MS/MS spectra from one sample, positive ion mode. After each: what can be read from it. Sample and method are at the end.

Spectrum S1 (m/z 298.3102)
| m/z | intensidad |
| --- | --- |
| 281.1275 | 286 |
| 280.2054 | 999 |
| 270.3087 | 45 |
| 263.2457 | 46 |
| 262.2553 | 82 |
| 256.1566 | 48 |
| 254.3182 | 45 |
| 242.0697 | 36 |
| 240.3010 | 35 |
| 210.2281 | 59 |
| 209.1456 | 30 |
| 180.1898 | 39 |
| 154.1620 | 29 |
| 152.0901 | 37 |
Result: Tentative composition C19H40NO+. Much of the strong signal is not assigned to this ion. Observed at 725 s.

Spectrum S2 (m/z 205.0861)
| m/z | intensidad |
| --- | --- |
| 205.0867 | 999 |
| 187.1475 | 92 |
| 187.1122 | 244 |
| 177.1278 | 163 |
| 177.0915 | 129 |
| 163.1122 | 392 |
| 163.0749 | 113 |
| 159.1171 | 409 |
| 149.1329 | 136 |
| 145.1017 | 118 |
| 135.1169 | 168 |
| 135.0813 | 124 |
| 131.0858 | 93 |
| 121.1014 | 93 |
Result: Tentative composition C12H13O3+. This scan alone may not settle the call. Observed at 725 s.

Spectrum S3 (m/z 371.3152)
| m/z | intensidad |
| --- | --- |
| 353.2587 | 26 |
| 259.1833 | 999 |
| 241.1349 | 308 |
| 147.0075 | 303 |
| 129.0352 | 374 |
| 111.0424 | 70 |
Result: Ion formula C22H43O4+; adduct and structure open. This scan alone may not settle the call. Much of the strong signal is not assigned to this ion. Observed at 728 s.

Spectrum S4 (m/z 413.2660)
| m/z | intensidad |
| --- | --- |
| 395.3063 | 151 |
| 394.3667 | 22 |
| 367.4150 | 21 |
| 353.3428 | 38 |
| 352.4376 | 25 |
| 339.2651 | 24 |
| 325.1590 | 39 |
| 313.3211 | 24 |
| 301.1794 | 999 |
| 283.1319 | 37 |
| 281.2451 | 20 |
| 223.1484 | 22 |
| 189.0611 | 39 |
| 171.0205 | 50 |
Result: Tentative composition C24H38NaO4+. Class: Phenol esters. Observed at 729 s.
Peaks:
301.1794: C19H25O3+

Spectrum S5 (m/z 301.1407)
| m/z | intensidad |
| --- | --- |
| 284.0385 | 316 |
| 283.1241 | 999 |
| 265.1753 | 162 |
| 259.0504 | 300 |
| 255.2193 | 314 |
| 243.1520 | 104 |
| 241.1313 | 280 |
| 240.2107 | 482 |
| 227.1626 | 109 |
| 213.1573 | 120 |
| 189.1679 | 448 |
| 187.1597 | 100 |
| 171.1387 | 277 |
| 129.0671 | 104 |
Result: Tentative composition C16H22NaO4+. Much of the strong signal is not assigned to this ion. Observed at 730 s.

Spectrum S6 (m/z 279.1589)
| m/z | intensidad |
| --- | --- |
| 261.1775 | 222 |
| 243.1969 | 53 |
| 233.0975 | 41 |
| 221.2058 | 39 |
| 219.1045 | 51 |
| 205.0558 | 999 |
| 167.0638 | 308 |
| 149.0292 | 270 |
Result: Ion formula C16H23O4+; adduct and structure open. This scan alone may not settle the call. Much of the strong signal is not assigned to this ion. Observed at 732 s.

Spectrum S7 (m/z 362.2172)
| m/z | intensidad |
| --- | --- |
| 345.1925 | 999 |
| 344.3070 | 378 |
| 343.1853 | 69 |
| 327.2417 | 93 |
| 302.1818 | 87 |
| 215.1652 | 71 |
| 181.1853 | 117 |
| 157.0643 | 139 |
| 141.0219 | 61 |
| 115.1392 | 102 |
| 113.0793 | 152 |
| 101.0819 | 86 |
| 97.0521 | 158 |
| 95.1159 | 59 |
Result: Ion formula C17H32NO7+; adduct and structure open. This scan alone may not settle the call. Observed at 733 s.

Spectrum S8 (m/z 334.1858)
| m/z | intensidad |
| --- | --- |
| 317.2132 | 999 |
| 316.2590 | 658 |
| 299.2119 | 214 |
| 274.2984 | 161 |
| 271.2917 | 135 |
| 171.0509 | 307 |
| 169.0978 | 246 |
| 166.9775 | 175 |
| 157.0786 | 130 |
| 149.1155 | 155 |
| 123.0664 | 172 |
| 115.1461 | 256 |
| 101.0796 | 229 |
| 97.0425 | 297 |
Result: Fragments with one fitting formula: 169.0978 C8H13N2O2+, 123.0664 C5H7N4+. No formula scored well. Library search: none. Observed at 737 s.

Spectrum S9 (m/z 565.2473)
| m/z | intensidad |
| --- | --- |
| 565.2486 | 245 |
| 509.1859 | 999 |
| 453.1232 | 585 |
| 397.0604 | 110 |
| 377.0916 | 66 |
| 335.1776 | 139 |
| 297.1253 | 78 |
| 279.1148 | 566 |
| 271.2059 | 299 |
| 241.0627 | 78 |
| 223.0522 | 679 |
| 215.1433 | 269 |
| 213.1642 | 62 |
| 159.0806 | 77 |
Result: Tentative composition C29H43O7P2+. Observed at 743 s.
Peaks:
159.0806: C11H11O+
213.1642: C16H21+
215.1433: C15H19O+
223.0522: C11H12O3P+
241.0627: C11H14O4P+
271.2059: C19H27O+
279.1148: C15H20O3P+
297.1253: C15H22O4P+
335.1776: C19H28O3P+
377.0916: C15H23O7P2+
397.0604: C17H19O7P2+
453.1232: C21H27O7P2+
509.1859: C25H35O7P2+ (C4H8 lost)
565.2486: C29H43O7P2+ (precursor)

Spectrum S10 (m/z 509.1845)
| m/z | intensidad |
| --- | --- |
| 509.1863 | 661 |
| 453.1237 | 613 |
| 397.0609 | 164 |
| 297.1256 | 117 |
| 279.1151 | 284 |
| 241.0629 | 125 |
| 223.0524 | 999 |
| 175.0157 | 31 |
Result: Likely metal adduct ion. Observed at 743 s.

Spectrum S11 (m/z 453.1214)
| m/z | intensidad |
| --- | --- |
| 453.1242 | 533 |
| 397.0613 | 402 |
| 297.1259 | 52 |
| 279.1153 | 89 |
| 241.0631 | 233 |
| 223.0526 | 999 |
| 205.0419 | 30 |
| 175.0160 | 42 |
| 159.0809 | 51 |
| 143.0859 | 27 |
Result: Ranked ion formulas (unconfirmed): C21H27O7P2+, score 0.12. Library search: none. Observed at 751 s.

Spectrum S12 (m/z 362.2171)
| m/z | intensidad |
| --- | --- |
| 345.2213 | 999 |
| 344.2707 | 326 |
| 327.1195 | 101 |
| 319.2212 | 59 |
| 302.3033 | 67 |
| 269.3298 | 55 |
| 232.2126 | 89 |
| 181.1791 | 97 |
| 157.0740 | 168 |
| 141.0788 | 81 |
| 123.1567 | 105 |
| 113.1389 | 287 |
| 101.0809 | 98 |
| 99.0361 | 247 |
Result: Ion formula C17H32NO7+; adduct and structure open. This scan alone may not settle the call. Much of the strong signal is not assigned to this ion. Observed at 760 s.

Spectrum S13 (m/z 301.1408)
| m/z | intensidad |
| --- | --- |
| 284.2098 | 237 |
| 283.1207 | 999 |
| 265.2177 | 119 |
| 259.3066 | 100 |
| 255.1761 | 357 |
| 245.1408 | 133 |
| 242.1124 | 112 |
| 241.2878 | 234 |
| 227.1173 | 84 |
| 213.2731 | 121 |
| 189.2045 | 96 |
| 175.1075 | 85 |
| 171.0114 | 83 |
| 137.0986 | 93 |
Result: Ion formula C16H22NaO4+; adduct and structure open. Another ion of the same compound would help confirm this. Much of the strong signal is not assigned to this ion. Observed at 762 s.

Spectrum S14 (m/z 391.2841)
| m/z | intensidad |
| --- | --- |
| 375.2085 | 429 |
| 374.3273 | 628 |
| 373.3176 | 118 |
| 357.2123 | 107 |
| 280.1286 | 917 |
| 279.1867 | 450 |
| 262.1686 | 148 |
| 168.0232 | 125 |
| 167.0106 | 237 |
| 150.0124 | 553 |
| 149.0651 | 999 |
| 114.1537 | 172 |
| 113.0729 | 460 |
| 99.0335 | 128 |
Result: Tentative composition C24H39O4+. This scan alone may not settle the call. Much of the strong signal is not assigned to this ion. Observed at 763 s.

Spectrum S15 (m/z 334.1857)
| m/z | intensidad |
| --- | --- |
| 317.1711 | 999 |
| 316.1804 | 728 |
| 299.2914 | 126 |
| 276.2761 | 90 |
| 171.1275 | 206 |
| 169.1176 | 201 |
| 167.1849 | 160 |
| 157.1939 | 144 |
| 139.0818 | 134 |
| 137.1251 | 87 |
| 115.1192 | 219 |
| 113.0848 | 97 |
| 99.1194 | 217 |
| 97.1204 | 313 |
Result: Ion formula C15H28NO7+; adduct and structure open. This scan alone may not settle the call. Much of the strong signal is not assigned to this ion. Observed at 764 s.

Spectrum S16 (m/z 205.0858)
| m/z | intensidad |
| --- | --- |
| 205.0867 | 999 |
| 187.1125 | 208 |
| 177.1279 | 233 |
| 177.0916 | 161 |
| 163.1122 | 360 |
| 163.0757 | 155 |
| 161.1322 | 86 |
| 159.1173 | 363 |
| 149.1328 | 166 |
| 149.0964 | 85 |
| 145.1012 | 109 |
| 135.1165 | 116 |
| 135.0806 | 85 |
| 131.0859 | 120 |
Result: Tentative composition C12H13O3+. This scan alone may not settle the call. Observed at 772 s.

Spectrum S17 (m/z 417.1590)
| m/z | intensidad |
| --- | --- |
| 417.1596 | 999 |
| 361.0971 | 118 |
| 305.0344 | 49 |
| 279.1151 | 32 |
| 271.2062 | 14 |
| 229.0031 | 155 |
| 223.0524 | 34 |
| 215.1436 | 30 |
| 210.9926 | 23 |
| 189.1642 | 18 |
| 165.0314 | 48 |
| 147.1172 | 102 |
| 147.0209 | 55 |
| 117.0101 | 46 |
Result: [M+H]+ of C19H30O6P2; best candidate, uncertain: CC(C)(C)c1ccc(OP2OCC3(COP(O)OC3)CO2)c(C(C)(C)C)c1. Observed at 774 s.
Chance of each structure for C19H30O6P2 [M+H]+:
CC(C)(C)c1ccc(OP2OCC3(COP(O)OC3)CO2)c(C(C)(C)C)c1, p=58%
something else, p=42%
Peaks:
147.0209: C5H8O3P+
147.1172: C11H15+
189.1642: C14H21+
210.9926: C5H9O5P2+
215.1436: C15H19O+
223.0524: C11H12O3P+
229.0031: C5H11O6P2+
279.1151: C15H20O3P+
305.0344: C11H15O6P2+
361.0971: C15H23O6P2+ (C4H8 lost)
417.1596: C19H31O6P2+ (precursor)

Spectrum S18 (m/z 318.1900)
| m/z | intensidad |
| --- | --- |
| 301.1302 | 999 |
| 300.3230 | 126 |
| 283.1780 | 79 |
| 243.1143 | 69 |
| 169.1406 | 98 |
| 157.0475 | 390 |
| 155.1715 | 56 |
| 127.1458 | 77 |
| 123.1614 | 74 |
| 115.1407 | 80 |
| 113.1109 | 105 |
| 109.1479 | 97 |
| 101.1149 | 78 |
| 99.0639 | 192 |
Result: Ion formula C15H28NO6+; adduct and structure open. This scan alone may not settle the call. Much of the strong signal is not assigned to this ion. Observed at 778 s.

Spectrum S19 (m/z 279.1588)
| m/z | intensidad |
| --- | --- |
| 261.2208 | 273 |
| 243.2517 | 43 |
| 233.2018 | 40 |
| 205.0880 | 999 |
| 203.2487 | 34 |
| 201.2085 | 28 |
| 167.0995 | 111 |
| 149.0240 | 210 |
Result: Ion formula C16H23O4+; adduct and structure open. Much of the strong signal is not assigned to this ion. Observed at 783 s.

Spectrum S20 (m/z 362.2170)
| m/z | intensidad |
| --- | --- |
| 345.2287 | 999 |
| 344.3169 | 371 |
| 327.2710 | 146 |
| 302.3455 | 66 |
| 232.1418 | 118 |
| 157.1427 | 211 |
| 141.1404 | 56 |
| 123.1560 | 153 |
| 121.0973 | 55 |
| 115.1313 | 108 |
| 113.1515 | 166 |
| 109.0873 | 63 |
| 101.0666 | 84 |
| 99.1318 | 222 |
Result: Ion formula C17H32NO7+; adduct and structure open. This scan alone may not settle the call. Much of the strong signal is not assigned to this ion. Observed at 784 s.

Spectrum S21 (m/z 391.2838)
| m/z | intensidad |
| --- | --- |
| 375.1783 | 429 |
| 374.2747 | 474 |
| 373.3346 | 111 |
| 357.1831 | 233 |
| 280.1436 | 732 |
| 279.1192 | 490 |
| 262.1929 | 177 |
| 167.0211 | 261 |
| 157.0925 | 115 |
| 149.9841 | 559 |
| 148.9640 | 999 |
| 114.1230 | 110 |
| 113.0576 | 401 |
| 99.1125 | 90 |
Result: Tentative composition C24H39O4+. Much of the strong signal is not assigned to this ion. Observed at 788 s.

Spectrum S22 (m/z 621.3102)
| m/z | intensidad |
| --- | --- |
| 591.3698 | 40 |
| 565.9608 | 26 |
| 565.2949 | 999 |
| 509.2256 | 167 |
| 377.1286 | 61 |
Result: Ion formula C33H51O7P2+; adduct and structure open. This scan alone may not settle the call. Much of the strong signal is not assigned to this ion. Observed at 791 s.

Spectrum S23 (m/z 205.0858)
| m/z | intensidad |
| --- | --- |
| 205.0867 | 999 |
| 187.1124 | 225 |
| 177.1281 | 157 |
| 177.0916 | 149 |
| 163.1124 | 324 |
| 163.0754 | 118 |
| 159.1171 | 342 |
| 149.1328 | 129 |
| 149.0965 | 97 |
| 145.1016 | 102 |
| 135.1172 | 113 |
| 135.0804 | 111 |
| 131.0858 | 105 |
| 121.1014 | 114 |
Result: Tentative composition C12H13O3+. This scan alone may not settle the call. Observed at 797 s.

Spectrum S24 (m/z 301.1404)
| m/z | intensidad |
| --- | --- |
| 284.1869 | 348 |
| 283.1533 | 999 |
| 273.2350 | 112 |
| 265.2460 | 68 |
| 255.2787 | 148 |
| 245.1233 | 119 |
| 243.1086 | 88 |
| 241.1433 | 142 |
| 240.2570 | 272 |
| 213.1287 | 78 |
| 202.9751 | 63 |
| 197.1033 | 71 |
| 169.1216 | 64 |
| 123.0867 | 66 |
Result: Tentative composition C16H22NaO4+. Much of the strong signal is not assigned to this ion. Observed at 799 s.

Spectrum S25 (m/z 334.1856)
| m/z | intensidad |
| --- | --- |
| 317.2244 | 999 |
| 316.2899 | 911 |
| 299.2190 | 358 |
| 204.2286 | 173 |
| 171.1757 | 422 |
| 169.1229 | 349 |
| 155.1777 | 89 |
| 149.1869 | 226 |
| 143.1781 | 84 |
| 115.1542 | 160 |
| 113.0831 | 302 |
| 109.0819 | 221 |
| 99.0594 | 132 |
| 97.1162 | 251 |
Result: Ion formula C15H28NO7+; adduct and structure open. This scan alone may not settle the call. Much of the strong signal is not assigned to this ion. Observed at 800 s.

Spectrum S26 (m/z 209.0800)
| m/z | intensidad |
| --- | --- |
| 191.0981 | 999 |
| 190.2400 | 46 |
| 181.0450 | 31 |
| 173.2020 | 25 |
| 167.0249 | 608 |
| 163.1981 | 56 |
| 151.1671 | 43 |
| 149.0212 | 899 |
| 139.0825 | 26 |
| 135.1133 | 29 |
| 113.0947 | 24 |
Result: Tentative composition C11H13O4+. This scan alone may not settle the call. Much of the strong signal is not assigned to this ion. Observed at 807 s.

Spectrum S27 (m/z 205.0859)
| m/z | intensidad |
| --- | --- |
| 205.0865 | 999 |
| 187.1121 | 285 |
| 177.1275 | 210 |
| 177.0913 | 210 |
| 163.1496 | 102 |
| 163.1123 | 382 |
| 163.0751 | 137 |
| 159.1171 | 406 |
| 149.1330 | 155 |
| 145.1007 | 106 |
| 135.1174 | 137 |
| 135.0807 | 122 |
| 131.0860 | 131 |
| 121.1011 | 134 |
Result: Tentative composition C12H13O3+. This scan alone may not settle the call. Observed at 825 s.

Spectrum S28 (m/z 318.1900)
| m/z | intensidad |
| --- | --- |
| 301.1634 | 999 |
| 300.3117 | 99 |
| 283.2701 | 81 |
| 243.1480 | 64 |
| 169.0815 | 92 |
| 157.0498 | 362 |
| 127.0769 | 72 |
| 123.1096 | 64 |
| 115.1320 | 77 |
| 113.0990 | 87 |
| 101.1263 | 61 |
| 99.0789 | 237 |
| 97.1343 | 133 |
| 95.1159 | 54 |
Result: Ion formula C15H28NO6+; adduct and structure open. This scan alone may not settle the call. Observed at 830 s.

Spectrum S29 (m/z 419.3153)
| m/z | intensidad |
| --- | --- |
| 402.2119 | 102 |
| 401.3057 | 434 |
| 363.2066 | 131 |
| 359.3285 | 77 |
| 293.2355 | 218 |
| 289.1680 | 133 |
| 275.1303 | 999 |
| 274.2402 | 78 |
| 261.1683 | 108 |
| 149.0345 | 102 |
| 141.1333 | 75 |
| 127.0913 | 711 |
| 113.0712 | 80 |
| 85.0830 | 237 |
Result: Ion formula C26H43O4+; adduct and structure open. This scan alone may not settle the call. Much of the strong signal is not assigned to this ion. Observed at 830 s.

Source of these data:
Sample origin: Homo sapiens
MS platform: LTQ Orbitrap Velos
Preparation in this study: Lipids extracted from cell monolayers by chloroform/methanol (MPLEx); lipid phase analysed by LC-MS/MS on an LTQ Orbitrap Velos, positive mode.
Time: 48 h
Extract: chloroform/methanol lipid phase (MPLEx)
Treatment: Ebola virus infection
Method: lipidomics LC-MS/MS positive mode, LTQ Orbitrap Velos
Material: hepatocarcinoma cell line cells
Dataset: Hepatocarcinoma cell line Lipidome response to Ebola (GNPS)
